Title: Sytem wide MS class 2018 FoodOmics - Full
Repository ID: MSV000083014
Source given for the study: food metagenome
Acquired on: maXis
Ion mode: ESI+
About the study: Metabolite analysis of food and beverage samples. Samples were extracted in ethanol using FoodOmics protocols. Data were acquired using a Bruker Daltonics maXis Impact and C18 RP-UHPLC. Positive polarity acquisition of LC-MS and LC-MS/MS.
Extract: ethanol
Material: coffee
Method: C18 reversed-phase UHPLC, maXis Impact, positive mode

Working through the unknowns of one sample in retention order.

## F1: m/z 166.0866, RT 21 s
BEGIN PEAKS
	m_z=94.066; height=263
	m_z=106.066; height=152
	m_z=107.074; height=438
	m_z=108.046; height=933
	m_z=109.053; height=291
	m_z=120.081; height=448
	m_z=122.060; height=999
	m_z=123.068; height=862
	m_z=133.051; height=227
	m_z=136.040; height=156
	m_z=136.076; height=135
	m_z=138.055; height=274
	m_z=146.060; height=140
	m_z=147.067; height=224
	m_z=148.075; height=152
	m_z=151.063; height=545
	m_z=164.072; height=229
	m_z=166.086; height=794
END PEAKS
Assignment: Ion C9H12NO2+, likely [M+H]+ of C9H11NO2; structure open. Confidence 0.77.
Peaks:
- 94.066 C6H8N+ (C3H4O2 lost)
- 109.053 C6H7NO+•
- 120.081 C8H10N+ (CH2O2 lost)
- 122.060 C7H8NO+ (C2H4O lost)
- 123.068 C7H9NO+•
- 136.040 C7H6NO2+ (C2H6 lost)
- 136.076 C8H10NO+ (CH2O lost)
- 138.055 C7H8NO2+ (C2H4 lost)
- 148.075 C9H10NO+ (H2O lost)
- 151.063 C8H9NO2+•
- 166.086 precursor

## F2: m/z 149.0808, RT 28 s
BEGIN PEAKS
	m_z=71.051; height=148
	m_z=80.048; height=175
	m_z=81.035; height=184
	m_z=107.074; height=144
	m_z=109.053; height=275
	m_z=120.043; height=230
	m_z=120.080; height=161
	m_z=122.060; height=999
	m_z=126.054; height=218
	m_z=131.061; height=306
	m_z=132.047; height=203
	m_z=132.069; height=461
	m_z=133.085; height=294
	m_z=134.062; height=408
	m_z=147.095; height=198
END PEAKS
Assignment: No formula scored well. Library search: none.

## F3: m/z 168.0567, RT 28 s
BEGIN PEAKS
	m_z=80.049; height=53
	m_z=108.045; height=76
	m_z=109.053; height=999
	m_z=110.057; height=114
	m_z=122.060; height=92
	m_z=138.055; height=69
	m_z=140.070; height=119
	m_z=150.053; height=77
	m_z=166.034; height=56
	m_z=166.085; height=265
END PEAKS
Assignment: By mass alone: 80.049 C5H6N+. No formula scored well. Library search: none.
